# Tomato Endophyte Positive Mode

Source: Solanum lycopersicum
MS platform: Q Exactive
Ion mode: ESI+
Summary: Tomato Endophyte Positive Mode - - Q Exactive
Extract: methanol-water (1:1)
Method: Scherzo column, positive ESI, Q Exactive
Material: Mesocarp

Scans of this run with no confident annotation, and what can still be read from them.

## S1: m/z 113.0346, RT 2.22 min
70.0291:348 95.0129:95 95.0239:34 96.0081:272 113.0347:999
[M+H]+ of C4H4N2O2, probably Uracil, O=c1cc[nH]c(=O)[nH]1. Class: Diazines. (p = 0.80).
Peak formulas, by exact mass: 113.0347: C4H5N2O2+ precursor; 96.0081: C4H2NO2+ (loss of NH3); 95.0239: C4H3N2O+ (loss of H2O); 70.0291: C3H4NO+ (loss of HNCO)
Chance of each structure for C4H4N2O2 [M+H]+: Uracil, O=c1cc[nH]c(=O)[nH]1 0.80; other 0.20

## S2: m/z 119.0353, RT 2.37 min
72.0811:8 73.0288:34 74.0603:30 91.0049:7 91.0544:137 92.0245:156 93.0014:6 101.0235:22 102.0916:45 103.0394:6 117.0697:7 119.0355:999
The ion is C5H3N4+. A better scan would help confirm this.

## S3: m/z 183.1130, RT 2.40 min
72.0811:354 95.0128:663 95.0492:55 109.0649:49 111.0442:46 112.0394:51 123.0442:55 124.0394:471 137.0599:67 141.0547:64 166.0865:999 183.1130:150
[M+H]+ of C9H14N2O2, probably N-(4-aminobutyl)furan-2-carboxamide, NCCCCNC(=O)c1ccco1. Class: Furans. (p = 0.75).
Peak formulas, by exact mass: 183.1130: C9H15N2O2+ precursor; 166.0865: C9H12NO2+ (loss of NH3); 137.0599: C8H9O2+ (loss of CH6N2); 124.0394: C6H6NO2+ (loss of C3H9N); 123.0442: C7H7O2+ (loss of C2H8N2); 112.0394: C5H6NO2+ (loss of C4H9N); 111.0442: C6H7O2+ (loss of C3H8N2); 109.0649: C7H9O+ (loss of C2H6N2O); 95.0492: C6H7O+ (loss of C3H8N2O); 95.0128: C5H3O2+ (loss of C4H12N2); 72.0811: C4H10N+ (loss of C5H5NO2)
Chance of each structure for C9H14N2O2 [M+H]+: N-(4-aminobutyl)furan-2-carboxamide, NCCCCNC(=O)c1ccco1 0.75; other 0.25

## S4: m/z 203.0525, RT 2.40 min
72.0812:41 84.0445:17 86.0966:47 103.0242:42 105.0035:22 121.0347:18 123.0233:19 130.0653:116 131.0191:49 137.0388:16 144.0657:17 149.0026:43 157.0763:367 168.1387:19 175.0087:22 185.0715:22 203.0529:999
Fragments with one fitting formula: 157.0763 C10H9N2+, 130.0653 C9H8N+.

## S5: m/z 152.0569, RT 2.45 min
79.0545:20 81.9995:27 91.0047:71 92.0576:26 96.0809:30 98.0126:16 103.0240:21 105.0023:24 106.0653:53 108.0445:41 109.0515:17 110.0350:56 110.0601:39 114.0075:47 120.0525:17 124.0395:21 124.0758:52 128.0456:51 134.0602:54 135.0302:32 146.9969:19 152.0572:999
The ion is C5H6N5O+.

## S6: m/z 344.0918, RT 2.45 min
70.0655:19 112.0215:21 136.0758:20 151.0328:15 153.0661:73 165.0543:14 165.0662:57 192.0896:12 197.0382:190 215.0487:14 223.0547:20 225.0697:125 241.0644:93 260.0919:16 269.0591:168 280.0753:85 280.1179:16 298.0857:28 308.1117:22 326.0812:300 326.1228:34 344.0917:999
Likely formula C13H17N3O6S ([M+H]+, ion C13H18N3O6S+). (p = 0.72).
Peak formulas, by exact mass: 344.0917: C13H18N3O6S+ precursor; 326.0812: C13H16N3O5S+ (loss of H2O); 298.0857: C12H16N3O4S+ (loss of CH2O2); 280.0753: C12H14N3O3S+ (loss of CH2O2 + H2O); 269.0591: C11H13N2O4S+ (loss of C2H5NO2); 241.0644: C10H13N2O3S+ (loss of C3H5NO3); 225.0697: C10H13N2O2S+ (loss of C3H5NO4); 223.0547: C10H11N2O2S+ (loss of C3H7NO4); 215.0487: C8H11N2O3S+ (loss of C5H7NO3); 197.0382: C8H9N2O2S+ (loss of C5H9NO4); 165.0662: C8H9N2O2+ (loss of C5H9NO4S); 165.0543: C9H9O3+ (loss of C4H9N3O3S); 153.0661: C7H9N2O2+ (loss of C6H9NO4S); 151.0328: C7H7N2S+ (loss of C6H11NO6); 136.0758: C8H10NO+; 112.0215: C5H6NS+; 70.0655: C4H8N+

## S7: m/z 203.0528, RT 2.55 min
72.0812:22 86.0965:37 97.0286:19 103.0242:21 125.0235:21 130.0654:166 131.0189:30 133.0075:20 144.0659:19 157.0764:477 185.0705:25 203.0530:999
Ion formula probably C6H12NaO6+.

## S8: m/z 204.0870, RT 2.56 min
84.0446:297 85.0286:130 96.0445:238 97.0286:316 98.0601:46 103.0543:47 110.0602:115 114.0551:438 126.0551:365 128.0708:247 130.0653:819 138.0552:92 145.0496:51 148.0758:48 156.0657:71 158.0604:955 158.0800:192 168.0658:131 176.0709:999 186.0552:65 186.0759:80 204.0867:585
The ion is C8H14NO5+.

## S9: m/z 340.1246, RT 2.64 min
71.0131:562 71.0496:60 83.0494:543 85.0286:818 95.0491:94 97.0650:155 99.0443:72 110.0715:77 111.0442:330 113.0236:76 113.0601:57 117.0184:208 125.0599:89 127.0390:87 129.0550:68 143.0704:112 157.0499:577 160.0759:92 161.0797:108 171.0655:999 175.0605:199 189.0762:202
Likely formula C12H18O10 ([M+NH4]+, ion C12H22NO10+). (p = 0.76).
Peak formulas, by exact mass: 189.0762: C8H13O5+ (loss of C4H9NO5); 175.0605: C7H11O5+ (loss of C5H11NO5); 171.0655: C8H11O4+ (loss of C4H11NO6); 160.0759: C10H10NO+ (loss of C2H12O9); 157.0499: C7H9O4+ (loss of C5H13NO6); 143.0704: C7H11O3+ (loss of C5H11NO7); 129.0550: C6H9O3+; 127.0390: C6H7O3+; 125.0599: C7H9O2+; 117.0184: C4H5O4+; 113.0601: C6H9O2+; 113.0236: C5H5O3+; 111.0442: C6H7O2+; 99.0443: C5H7O2+; 97.0650: C6H9O+; 95.0491: C6H7O+; 85.0286: C4H5O2+; 83.0494: C5H7O+; 71.0496: C4H7O+; 71.0131: C3H3O2+
Chance of each structure for C12H18O10 [M+NH4]+: Lepidimoic acid, CC1OC(O)C(OC2OC(C(=O)O)=CC(O)C2O)C(O)C1O 0.17; CC(O)C(O)C(O)C(C=O)OC1OC(C(=O)O)=CC(O)C1O 0.03; other 0.80

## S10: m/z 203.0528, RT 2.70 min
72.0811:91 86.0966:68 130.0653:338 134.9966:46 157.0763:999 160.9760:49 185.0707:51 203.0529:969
Ion formula probably C6H12NaO6+.

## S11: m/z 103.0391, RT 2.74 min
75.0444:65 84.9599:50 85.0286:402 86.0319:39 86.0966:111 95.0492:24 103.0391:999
Losses from the precursor: H2O to 85.0286, CO to 75.0444. Fragments with one fitting formula: 85.0286 C4H5O2+, 75.0444 C3H7O2+.

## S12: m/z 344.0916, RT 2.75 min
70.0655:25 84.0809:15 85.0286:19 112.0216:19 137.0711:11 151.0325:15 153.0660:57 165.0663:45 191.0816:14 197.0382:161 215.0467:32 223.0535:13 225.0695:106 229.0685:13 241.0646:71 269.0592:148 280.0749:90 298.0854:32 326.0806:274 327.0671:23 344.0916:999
Likely formula C13H17N3O6S ([M+H]+, ion C13H18N3O6S+). (p = 0.72).
Peak formulas, by exact mass: 344.0916: C13H18N3O6S+ precursor; 326.0806: C13H16N3O5S+ (loss of H2O); 298.0854: C12H16N3O4S+ (loss of CH2O2); 280.0749: C12H14N3O3S+ (loss of CH2O2 + H2O); 269.0592: C11H13N2O4S+ (loss of C2H5NO2); 241.0646: C10H13N2O3S+ (loss of C3H5NO3); 225.0695: C10H13N2O2S+ (loss of C3H5NO4); 223.0535: C10H11N2O2S+ (loss of C3H7NO4); 197.0382: C8H9N2O2S+ (loss of C5H9NO4); 191.0816: C10H11N2O2+ (loss of C3H7NO4S); 165.0663: C8H9N2O2+ (loss of C5H9NO4S); 153.0660: C7H9N2O2+ (loss of C6H9NO4S); 151.0325: C7H7N2S+ (loss of C6H11NO6); 137.0711: C7H9N2O+; 112.0216: C5H6NS+; 85.0286: C4H5O2+; 84.0809: C5H10N+; 70.0655: C4H8N+

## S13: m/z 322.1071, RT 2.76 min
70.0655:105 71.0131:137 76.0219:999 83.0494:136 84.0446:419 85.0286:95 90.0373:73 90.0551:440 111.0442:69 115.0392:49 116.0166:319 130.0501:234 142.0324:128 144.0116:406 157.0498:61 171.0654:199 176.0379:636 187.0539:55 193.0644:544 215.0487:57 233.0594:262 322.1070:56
[M+H]+ of C11H19N3O6S; a weak lead is COC(=O)CNC(=O)C(CS)NC(=O)CCC(N)C(=O)O or something close to it. Class: Carboxylic acids and derivatives. (p = 0.61).
Peak formulas, by exact mass: 322.1070: C11H20N3O6S+ precursor; 233.0594: C8H13N2O4S+ (loss of C3H7NO2); 215.0487: C8H11N2O3S+ (loss of C3H9NO3); 193.0644: C6H13N2O3S+ (loss of C5H7NO3); 187.0539: C7H11N2O2S+ (loss of C4H9NO4); 176.0379: C6H10NO3S+ (loss of C5H10N2O3); 171.0654: C8H11O4+ (loss of C3H9N3O2S); 157.0498: C7H9O4+ (loss of C4H11N3O2S); 144.0116: C5H6NO2S+ (loss of C6H14N2O4); 142.0324: C6H8NOS+ (loss of C5H12N2O5); 130.0501: C5H8NO3+ (loss of C6H12N2O3S); 116.0166: C4H6NOS+; 115.0392: C5H7O3+; 111.0442: C6H7O2+; 90.0551: C3H8NO2+; 90.0373: C3H8NS+; 85.0286: C4H5O2+; 84.0446: C4H6NO+; 83.0494: C5H7O+; 76.0219: C2H6NS+; 71.0131: C3H3O2+; 70.0655: C4H8N+
Chance of each structure for C11H19N3O6S [M+H]+: COC(=O)CNC(=O)C(CS)NC(=O)CCC(N)C(=O)O 0.61; other 0.39

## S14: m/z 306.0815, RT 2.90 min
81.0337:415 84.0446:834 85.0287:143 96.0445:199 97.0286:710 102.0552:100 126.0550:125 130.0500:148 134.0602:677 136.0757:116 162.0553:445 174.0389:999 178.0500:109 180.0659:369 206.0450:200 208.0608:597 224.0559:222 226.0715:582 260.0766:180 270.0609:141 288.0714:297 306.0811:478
Likely calcium adduct ion: CaC5H20N3O9+. (p = 0.52)

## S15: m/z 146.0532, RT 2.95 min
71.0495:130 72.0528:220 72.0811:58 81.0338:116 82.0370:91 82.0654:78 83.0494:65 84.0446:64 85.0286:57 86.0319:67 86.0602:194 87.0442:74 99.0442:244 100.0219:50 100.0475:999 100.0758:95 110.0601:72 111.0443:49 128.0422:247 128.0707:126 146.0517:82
The ion is C6H9O4+. The selected precursor is its M+1 isotope peak.

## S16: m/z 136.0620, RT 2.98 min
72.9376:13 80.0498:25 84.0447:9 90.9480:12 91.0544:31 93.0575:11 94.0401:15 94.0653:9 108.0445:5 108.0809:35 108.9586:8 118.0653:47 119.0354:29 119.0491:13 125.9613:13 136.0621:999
The ion is C5H6N5+.

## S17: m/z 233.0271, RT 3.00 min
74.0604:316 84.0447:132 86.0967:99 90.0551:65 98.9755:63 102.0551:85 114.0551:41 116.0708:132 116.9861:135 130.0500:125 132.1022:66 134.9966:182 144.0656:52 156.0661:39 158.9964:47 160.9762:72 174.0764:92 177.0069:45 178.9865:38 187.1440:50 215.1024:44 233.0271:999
Unknown.

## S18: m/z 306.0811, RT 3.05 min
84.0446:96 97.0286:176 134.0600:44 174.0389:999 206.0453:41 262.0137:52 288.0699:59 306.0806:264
Likely formula C10H13N5O5 ([M+Na]+, ion C10H13N5NaO5+). (p = 0.82).
Peak formulas, by exact mass: 306.0806: C10H13N5NaO5+ precursor; 288.0699: C10H11N5NaO4+ (loss of H2O); 174.0389: C5H5N5NaO+ (loss of C5H8O4); 134.0600: C8H8NO+ (loss of C2H5N4NaO4); 97.0286: C5H5O2+; 84.0446: C4H6NO+
Chance of each structure for C10H13N5O5 [M+Na]+: Guanosine, Nc1nc2c(ncn2C2OC(CO)C(O)C2O)c(=O)[nH]1 0.32; other 0.68

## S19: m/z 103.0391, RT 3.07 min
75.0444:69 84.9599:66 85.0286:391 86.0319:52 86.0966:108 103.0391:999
Losses from the precursor: H2O to 85.0286, CO to 75.0444. Fragments with one fitting formula: 85.0286 C4H5O2+, 75.0444 C3H7O2+.

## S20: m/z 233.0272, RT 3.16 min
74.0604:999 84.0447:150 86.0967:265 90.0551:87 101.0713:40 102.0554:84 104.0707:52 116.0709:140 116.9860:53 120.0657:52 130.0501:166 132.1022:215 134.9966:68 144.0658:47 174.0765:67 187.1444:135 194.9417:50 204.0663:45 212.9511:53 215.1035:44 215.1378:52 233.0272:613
Unassigned.

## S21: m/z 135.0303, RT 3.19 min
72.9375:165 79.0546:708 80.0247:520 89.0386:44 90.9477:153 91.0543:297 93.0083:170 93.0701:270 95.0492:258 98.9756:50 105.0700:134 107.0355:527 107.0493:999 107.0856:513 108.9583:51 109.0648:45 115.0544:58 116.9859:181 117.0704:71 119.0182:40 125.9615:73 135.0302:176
The ion is C5H3N4O+. A better scan would help confirm this.

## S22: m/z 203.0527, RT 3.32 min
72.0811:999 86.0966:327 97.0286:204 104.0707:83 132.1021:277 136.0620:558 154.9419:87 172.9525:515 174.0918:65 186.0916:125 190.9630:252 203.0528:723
Fragments with one fitting formula: 136.0620 C5H6N5+.
